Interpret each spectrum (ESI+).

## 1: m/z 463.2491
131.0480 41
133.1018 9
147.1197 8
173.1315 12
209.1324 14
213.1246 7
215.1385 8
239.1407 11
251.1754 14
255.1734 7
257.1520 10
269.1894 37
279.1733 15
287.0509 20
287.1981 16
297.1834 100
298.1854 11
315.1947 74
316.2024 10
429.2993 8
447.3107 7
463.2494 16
Tentative composition C29H35O5+. Another ion of the same compound would help confirm this. Confidence 0.74. Retention time: 190 s.
Peaks: 131.0480 C9H7O+; 173.1315 C13H17+; 209.1324 C16H17+; 239.1407 C17H19O+; 255.1734 C18H23O+; 257.1520 C17H21O2+; 269.1894 C19H25O+; 279.1733 C20H23O+; 287.1981 C19H27O2+; 297.1834 C20H25O2+; 315.1947 C20H27O3+; 463.2494 C29H35O5+ (precursor)

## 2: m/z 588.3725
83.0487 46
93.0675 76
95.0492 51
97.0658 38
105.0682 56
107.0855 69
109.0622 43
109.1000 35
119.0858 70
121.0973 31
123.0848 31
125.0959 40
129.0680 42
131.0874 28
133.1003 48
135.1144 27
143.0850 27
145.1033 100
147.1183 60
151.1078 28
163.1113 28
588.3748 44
Tentative composition C30H54NO10+. Another ion of the same compound would help confirm this. Retention time: 190 s.

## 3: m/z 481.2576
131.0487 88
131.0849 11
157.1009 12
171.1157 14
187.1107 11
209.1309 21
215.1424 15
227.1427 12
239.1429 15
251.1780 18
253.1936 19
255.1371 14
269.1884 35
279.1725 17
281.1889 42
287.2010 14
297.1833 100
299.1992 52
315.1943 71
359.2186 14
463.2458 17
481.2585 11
Tentatively jolkinol A, CC1CC2(OC(=O)C=Cc3ccccc3)C(=O)C(CO)=CC3C(CCC4(C)OC4C2C1O)C3(C)C or a related isomer (C29H36O6, [M+H]+). Confidence 0.50. Retention time: 190 s.
Structure candidates for C29H36O6 [M+H]+, most likely first: jolkinol A, CC1CC2(OC(=O)C=Cc3ccccc3)C(=O)C(CO)=CC3C(CCC4(C)OC4C2C1O)C3(C)C: 0.18; something else: 0.82
Peaks: 131.0487 C9H7O+; 131.0849 C10H11+; 157.1009 C12H13+; 171.1157 C13H15+; 187.1107 C13H15O+; 209.1309 C16H17+; 215.1424 C15H19O+; 227.1427 C16H19O+; 239.1429 C17H19O+; 251.1780 C19H23+; 253.1936 C19H25+; 255.1371 C17H19O2+; 269.1884 C19H25O+; 279.1725 C20H23O+; 281.1889 C20H25O+; 297.1833 C20H25O2+; 299.1992 C20H27O2+; 315.1943 C20H27O3+; 359.2186 C22H31O4+; 463.2458 C29H35O5+ (loss of H2O); 481.2585 C29H37O6+ (precursor)

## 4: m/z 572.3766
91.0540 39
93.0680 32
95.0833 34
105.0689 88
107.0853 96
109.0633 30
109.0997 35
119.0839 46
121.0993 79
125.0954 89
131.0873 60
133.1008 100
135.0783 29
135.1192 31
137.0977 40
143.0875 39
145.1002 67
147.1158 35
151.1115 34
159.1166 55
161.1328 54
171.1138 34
Ion C30H54NO9+, likely [M+NH4]+ of C30H50O9; structure open. Confidence 0.88. Retention time: 191 s.
Peaks: 91.0540 C7H7+; 105.0689 C8H9+; 107.0853 C8H11+; 109.0633 C7H9O+; 109.0997 C8H13+; 119.0839 C9H11+; 125.0954 C8H13O+; 145.1002 C11H13+; 147.1158 C11H15+; 151.1115 C10H15O+; 159.1166 C12H15+

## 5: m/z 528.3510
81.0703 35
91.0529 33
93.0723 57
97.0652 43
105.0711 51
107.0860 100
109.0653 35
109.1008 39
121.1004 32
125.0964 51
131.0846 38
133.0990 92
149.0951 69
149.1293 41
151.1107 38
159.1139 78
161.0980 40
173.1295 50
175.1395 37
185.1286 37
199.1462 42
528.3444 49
The ion is C28H50NO8+. Retention time: 192 s.

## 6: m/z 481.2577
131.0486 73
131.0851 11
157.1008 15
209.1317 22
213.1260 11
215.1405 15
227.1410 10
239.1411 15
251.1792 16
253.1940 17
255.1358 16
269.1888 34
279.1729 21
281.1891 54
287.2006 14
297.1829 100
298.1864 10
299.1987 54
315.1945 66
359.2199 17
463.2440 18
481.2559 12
Tentatively jolkinol A, CC1CC2(OC(=O)C=Cc3ccccc3)C(=O)C(CO)=CC3C(CCC4(C)OC4C2C1O)C3(C)C or a related isomer (C29H36O6, [M+H]+). Confidence 0.50. Retention time: 192 s.
Structure candidates for C29H36O6 [M+H]+, most likely first: jolkinol A, CC1CC2(OC(=O)C=Cc3ccccc3)C(=O)C(CO)=CC3C(CCC4(C)OC4C2C1O)C3(C)C: 0.18; something else: 0.82
Peaks: 131.0486 C9H7O+; 131.0851 C10H11+; 157.1008 C12H13+; 209.1317 C16H17+; 213.1260 C15H17O+; 215.1405 C15H19O+; 227.1410 C16H19O+; 239.1411 C17H19O+; 251.1792 C19H23+; 253.1940 C19H25+; 255.1358 C17H19O2+; 269.1888 C19H25O+; 279.1729 C20H23O+; 281.1891 C20H25O+; 287.2006 C19H27O2+; 297.1829 C20H25O2+; 299.1987 C20H27O2+; 315.1945 C20H27O3+; 359.2199 C22H31O4+; 463.2440 C29H35O5+ (loss of H2O); 481.2559 C29H37O6+ (precursor)

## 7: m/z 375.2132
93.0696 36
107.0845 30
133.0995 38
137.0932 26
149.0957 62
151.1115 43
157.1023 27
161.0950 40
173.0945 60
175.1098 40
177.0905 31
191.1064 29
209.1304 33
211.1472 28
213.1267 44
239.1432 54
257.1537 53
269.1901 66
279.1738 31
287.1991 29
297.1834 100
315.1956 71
Tentative composition C20H32NaO5+. Confidence 0.56. Retention time: 193 s.
Peaks: 93.0696 C7H9+; 107.0845 C8H11+; 137.0932 C7H14NaO+; 149.0957 C10H13O+; 151.1115 C10H15O+; 161.0950 C11H13O+; 173.0945 C12H13O+; 175.1098 C12H15O+; 177.0905 C11H13O2+; 191.1064 C12H15O2+; 239.1432 C17H19O+; 257.1537 C17H21O2+; 269.1901 C19H25O+; 279.1738 C20H23O+ (loss of H9NaO4); 287.1991 C19H27O2+ (loss of CH5NaO3); 297.1834 C20H25O2+ (loss of H7NaO3); 315.1956 C20H27O3+ (loss of H5NaO2)

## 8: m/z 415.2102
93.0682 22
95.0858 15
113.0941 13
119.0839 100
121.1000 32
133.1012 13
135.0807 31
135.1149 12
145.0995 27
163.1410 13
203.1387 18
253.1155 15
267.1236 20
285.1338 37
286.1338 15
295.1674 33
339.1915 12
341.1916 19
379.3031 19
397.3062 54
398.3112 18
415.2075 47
Tentative composition C24H31O6+. Retention time: 193 s.

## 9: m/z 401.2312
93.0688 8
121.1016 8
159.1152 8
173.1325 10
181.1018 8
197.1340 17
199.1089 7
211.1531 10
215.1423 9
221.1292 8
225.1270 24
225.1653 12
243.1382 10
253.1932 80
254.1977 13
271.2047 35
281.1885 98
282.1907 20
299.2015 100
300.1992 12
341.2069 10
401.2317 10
The ion is C24H33O5+. Confidence 0.99. Retention time: 193 s.
Peaks: 93.0688 C7H9+; 159.1152 C12H15+; 173.1325 C13H17+; 215.1423 C15H19O+; 225.1270 C16H17O+; 243.1382 C16H19O2+; 253.1932 C19H25+; 271.2047 C19H27O+; 281.1885 C20H25O+; 341.2069 C22H29O3+ (loss of C2H4O2); 401.2317 C24H33O5+ (precursor)

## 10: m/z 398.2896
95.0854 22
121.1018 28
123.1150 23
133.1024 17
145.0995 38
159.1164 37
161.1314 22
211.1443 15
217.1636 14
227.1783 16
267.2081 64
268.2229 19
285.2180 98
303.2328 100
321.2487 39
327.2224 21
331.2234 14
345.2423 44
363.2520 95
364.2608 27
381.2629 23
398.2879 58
The ion is C22H40NO5+. Class: Prenol lipids. Confidence 1.00. Retention time: 194 s.
Peaks: 95.0854 C7H11+; 145.0995 C11H13+; 159.1164 C12H15+; 267.2081 C20H27+; 285.2180 C20H29O+; 331.2234 C21H31O3+ (loss of CH9NO2); 345.2423 C22H33O3+ (loss of 2 H2O + NH3); 363.2520 C22H35O4+ (loss of H2O + NH3); 364.2608 C22H36O4+•; 381.2629 C22H37O5+ (loss of NH3); 398.2879 C22H40NO5+ (precursor)

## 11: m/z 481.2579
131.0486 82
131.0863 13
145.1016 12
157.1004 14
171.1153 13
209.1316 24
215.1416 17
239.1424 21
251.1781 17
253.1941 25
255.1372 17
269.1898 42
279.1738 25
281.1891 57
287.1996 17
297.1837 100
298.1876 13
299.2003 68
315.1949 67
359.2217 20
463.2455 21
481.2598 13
Tentatively jolkinol A, CC1CC2(OC(=O)C=Cc3ccccc3)C(=O)C(CO)=CC3C(CCC4(C)OC4C2C1O)C3(C)C or a related isomer (C29H36O6, [M+H]+). Confidence 0.50. Retention time: 194 s.
Structure candidates for C29H36O6 [M+H]+, most likely first: jolkinol A, CC1CC2(OC(=O)C=Cc3ccccc3)C(=O)C(CO)=CC3C(CCC4(C)OC4C2C1O)C3(C)C: 0.18; something else: 0.82
Peaks: 131.0486 C9H7O+; 157.1004 C12H13+; 171.1153 C13H15+; 209.1316 C16H17+; 215.1416 C15H19O+; 239.1424 C17H19O+; 251.1781 C19H23+; 253.1941 C19H25+; 255.1372 C17H19O2+; 269.1898 C19H25O+; 279.1738 C20H23O+; 281.1891 C20H25O+; 287.1996 C19H27O2+; 297.1837 C20H25O2+; 299.2003 C20H27O2+; 315.1949 C20H27O3+; 359.2217 C22H31O4+; 463.2455 C29H35O5+ (loss of H2O); 481.2598 C29H37O6+ (precursor)

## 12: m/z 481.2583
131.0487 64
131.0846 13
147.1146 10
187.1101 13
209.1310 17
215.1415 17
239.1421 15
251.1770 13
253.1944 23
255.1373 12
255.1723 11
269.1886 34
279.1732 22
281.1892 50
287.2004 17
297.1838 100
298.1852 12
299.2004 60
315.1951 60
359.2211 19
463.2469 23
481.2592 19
Tentatively jolkinol A, CC1CC2(OC(=O)C=Cc3ccccc3)C(=O)C(CO)=CC3C(CCC4(C)OC4C2C1O)C3(C)C or a related isomer (C29H36O6, [M+H]+). Confidence 0.50. Retention time: 194 s.
Structure candidates for C29H36O6 [M+H]+, most likely first: jolkinol A, CC1CC2(OC(=O)C=Cc3ccccc3)C(=O)C(CO)=CC3C(CCC4(C)OC4C2C1O)C3(C)C: 0.18; something else: 0.82
Peaks: 131.0487 C9H7O+; 131.0846 C10H11+; 187.1101 C13H15O+; 209.1310 C16H17+; 215.1415 C15H19O+; 239.1421 C17H19O+; 251.1770 C19H23+; 253.1944 C19H25+; 255.1373 C17H19O2+; 255.1723 C18H23O+; 269.1886 C19H25O+; 279.1732 C20H23O+; 281.1892 C20H25O+; 287.2004 C19H27O2+; 297.1838 C20H25O2+; 299.2004 C20H27O2+; 315.1951 C20H27O3+; 359.2211 C22H31O4+; 463.2469 C29H35O5+ (loss of H2O); 481.2592 C29H37O6+ (precursor)

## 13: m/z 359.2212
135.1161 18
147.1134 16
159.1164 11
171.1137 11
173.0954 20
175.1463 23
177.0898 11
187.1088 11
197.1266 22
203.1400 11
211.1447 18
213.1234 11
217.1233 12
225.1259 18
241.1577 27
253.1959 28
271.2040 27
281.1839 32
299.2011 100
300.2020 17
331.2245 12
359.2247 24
The ion is C22H31O4+. A better scan would help confirm this. Retention time: 195 s.

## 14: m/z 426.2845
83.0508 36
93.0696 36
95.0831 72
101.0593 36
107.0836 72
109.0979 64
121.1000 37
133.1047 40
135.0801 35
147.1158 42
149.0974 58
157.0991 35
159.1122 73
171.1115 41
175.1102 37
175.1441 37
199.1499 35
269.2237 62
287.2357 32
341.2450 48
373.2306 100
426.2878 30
Small ions: 147.1158 C11H15+, 135.0801 C9H11O+, 93.0696 C7H9+. Formula: undetermined. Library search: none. Retention time: 195 s.

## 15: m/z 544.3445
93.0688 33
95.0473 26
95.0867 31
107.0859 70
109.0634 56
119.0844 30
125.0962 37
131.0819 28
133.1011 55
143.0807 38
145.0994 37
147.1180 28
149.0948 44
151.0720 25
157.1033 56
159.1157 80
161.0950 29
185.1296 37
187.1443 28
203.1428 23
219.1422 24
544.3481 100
Tentative composition C28H50NO9+. Confidence 0.78. Retention time: 197 s.
Peaks: 93.0688 C7H9+; 107.0859 C8H11+; 109.0634 C7H9O+; 119.0844 C9H11+; 125.0962 C8H13O+; 145.0994 C11H13+; 149.0948 C10H13O+; 159.1157 C12H15+; 161.0950 C11H13O+; 203.1428 C14H19O+; 544.3481 C28H50NO9+ (precursor)

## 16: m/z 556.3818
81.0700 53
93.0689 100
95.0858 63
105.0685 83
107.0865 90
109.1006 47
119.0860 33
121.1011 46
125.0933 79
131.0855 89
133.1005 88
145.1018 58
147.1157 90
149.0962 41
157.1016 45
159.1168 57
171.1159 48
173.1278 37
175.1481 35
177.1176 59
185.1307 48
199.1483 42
The ion is C30H54NO8+. Class: Prenol lipids. A better scan would help confirm this. Confidence 0.97. Retention time: 197 s.
Peaks: 81.0700 C6H9+; 93.0689 C7H9+; 95.0858 C7H11+; 105.0685 C8H9+; 109.1006 C8H13+; 131.0855 C10H11+; 147.1157 C11H15+; 149.0962 C10H13O+; 159.1168 C12H15+; 171.1159 C13H15+; 175.1481 C13H19+; 185.1307 C14H17+; 199.1483 C15H19+

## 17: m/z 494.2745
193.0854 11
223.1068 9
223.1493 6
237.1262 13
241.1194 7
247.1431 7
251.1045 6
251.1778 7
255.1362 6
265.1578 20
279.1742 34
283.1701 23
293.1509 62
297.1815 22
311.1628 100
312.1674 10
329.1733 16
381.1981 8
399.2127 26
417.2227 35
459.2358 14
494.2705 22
The ion is C26H40NO8+. Retention time: 198 s.

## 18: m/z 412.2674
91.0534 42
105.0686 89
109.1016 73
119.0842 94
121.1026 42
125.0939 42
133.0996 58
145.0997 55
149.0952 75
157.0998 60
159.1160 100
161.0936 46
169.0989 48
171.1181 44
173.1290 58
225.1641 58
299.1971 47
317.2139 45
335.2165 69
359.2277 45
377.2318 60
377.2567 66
The ion is C22H38NO6+. Retention time: 198 s.

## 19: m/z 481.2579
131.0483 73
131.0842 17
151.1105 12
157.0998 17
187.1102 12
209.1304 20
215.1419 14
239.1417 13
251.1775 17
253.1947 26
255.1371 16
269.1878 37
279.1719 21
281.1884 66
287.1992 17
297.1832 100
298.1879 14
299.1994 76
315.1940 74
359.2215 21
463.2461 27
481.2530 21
Tentatively jolkinol A, CC1CC2(OC(=O)C=Cc3ccccc3)C(=O)C(CO)=CC3C(CCC4(C)OC4C2C1O)C3(C)C or a related isomer (C29H36O6, [M+H]+). Confidence 0.50. Retention time: 199 s.
Structure candidates for C29H36O6 [M+H]+, most likely first: jolkinol A, CC1CC2(OC(=O)C=Cc3ccccc3)C(=O)C(CO)=CC3C(CCC4(C)OC4C2C1O)C3(C)C: 0.18; something else: 0.82
Peaks: 131.0483 C9H7O+; 131.0842 C10H11+; 151.1105 C10H15O+; 157.0998 C12H13+; 187.1102 C13H15O+; 209.1304 C16H17+; 215.1419 C15H19O+; 239.1417 C17H19O+; 251.1775 C19H23+; 253.1947 C19H25+; 255.1371 C17H19O2+; 269.1878 C19H25O+; 279.1719 C20H23O+; 281.1884 C20H25O+; 287.1992 C19H27O2+; 297.1832 C20H25O2+; 299.1994 C20H27O2+; 315.1940 C20H27O3+; 359.2215 C22H31O4+; 463.2461 C29H35O5+ (loss of H2O); 481.2530 C29H37O6+ (precursor)

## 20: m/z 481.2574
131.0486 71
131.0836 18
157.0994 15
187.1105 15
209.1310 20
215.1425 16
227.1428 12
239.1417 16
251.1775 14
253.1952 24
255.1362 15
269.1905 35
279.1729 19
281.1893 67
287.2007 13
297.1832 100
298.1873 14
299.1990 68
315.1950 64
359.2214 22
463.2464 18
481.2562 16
Tentatively jolkinol A, CC1CC2(OC(=O)C=Cc3ccccc3)C(=O)C(CO)=CC3C(CCC4(C)OC4C2C1O)C3(C)C or a related isomer (C29H36O6, [M+H]+). Confidence 0.50. Retention time: 199 s.
Structure candidates for C29H36O6 [M+H]+, most likely first: jolkinol A, CC1CC2(OC(=O)C=Cc3ccccc3)C(=O)C(CO)=CC3C(CCC4(C)OC4C2C1O)C3(C)C: 0.18; something else: 0.82
Peaks: 131.0486 C9H7O+; 157.0994 C12H13+; 187.1105 C13H15O+; 209.1310 C16H17+; 215.1425 C15H19O+; 227.1428 C16H19O+; 239.1417 C17H19O+; 251.1775 C19H23+; 253.1952 C19H25+; 255.1362 C17H19O2+; 279.1729 C20H23O+; 281.1893 C20H25O+; 287.2007 C19H27O2+; 297.1832 C20H25O2+; 299.1990 C20H27O2+; 315.1950 C20H27O3+; 359.2214 C22H31O4+; 463.2464 C29H35O5+ (loss of H2O); 481.2562 C29H37O6+ (precursor)

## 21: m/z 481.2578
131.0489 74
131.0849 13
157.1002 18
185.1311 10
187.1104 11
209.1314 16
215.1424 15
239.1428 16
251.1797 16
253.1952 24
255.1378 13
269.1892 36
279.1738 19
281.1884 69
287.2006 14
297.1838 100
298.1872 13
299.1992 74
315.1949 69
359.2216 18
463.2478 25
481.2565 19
Tentatively jolkinol A, CC1CC2(OC(=O)C=Cc3ccccc3)C(=O)C(CO)=CC3C(CCC4(C)OC4C2C1O)C3(C)C or a related isomer (C29H36O6, [M+H]+). Confidence 0.50. Retention time: 200 s.
Structure candidates for C29H36O6 [M+H]+, most likely first: jolkinol A, CC1CC2(OC(=O)C=Cc3ccccc3)C(=O)C(CO)=CC3C(CCC4(C)OC4C2C1O)C3(C)C: 0.18; something else: 0.82
Peaks: 131.0489 C9H7O+; 131.0849 C10H11+; 157.1002 C12H13+; 185.1311 C14H17+; 187.1104 C13H15O+; 209.1314 C16H17+; 215.1424 C15H19O+; 239.1428 C17H19O+; 251.1797 C19H23+; 253.1952 C19H25+; 255.1378 C17H19O2+; 269.1892 C19H25O+; 279.1738 C20H23O+; 281.1884 C20H25O+; 287.2006 C19H27O2+; 297.1838 C20H25O2+; 299.1992 C20H27O2+; 315.1949 C20H27O3+; 359.2216 C22H31O4+; 463.2478 C29H35O5+ (loss of H2O); 481.2565 C29H37O6+ (precursor)

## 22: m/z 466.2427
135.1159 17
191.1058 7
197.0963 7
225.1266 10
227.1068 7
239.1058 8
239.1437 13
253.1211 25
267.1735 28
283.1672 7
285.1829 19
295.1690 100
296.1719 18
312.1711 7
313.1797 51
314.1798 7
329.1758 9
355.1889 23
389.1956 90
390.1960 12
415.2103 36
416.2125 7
Ion C24H36NO8+, likely [M+NH4]+ of C24H32O8; structure open. Confidence 0.96. Retention time: 200 s.
Peaks: 135.1159 C10H15+; 191.1058 C12H15O2+; 197.0963 C14H13O+; 225.1266 C16H17O+; 227.1068 C15H15O2+; 239.1058 C16H15O2+; 253.1211 C17H17O2+; 267.1735 C19H23O+; 283.1672 C19H23O2+; 285.1829 C19H25O2+; 313.1797 C20H25O3+; 314.1798 C12H28NO8+; 355.1889 C22H27O4+; 389.1956 C22H29O6+ (loss of C2H7NO2)

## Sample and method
Organism: Euphorbia lathyris
Mass spectrometer: Maxis II q-TOF
Study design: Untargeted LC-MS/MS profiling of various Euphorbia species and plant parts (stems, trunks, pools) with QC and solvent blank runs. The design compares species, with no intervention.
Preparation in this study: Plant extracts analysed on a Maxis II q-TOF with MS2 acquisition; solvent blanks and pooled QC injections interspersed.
Title: Various plant parts
Keywords: Euphorbia, LC-MS
Accession: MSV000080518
